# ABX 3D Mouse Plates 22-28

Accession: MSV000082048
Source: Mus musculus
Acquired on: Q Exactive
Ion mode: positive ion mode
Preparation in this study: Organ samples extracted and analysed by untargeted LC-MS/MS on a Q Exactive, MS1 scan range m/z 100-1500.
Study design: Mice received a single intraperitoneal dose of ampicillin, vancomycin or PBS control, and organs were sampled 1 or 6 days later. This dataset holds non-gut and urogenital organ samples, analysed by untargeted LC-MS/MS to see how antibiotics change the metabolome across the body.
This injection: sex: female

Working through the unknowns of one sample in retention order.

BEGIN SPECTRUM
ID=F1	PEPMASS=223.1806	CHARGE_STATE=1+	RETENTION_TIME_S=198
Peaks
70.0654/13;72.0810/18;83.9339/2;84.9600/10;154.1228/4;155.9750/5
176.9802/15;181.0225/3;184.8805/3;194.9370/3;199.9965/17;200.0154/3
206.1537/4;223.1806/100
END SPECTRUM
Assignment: Tentative composition C13H23N2O+. This ion alone may not settle the call.

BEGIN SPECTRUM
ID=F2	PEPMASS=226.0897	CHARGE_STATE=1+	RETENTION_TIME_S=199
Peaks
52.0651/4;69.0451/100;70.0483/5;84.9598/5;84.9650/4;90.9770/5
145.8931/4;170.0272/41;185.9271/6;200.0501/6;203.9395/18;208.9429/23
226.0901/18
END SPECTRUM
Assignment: Tentative composition C11H16NO2S+. A better scan would help confirm this. Some main peaks are unassigned, so the spectrum may be mixed.

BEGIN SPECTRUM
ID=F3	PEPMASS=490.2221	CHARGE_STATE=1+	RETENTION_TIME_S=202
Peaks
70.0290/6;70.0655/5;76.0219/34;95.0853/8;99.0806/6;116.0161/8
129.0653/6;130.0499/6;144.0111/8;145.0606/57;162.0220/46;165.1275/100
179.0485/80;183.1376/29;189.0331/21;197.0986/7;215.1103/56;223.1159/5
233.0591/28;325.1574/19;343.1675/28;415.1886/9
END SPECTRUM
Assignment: Likely formula C21H35N3O8S ([M+H]+, ion C21H36N3O8S+). Likely class: Carboxylic acids and derivatives.
Peak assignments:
  70.0290 C3H4NO+
  70.0655 C4H8N+
  76.0219 C2H6NS+
  95.0853 C7H11+
  99.0806 C6H11O+
  116.0161 C4H6NOS+
  129.0653 C5H9N2O2+
  130.0499 C5H8NO3+
  144.0111 C5H6NO2S+
  145.0606 C5H9N2O3+
  162.0220 C5H8NO3S+
  165.1275 C11H17O+
  183.1376 C11H19O2+
  215.1103 C11H19O2S+
  223.1159 C13H19OS+
  325.1574 C16H25N2O3S+
  343.1675 C16H27N2O4S+
  415.1886 C19H31N2O6S+ (C2H5NO2 lost)
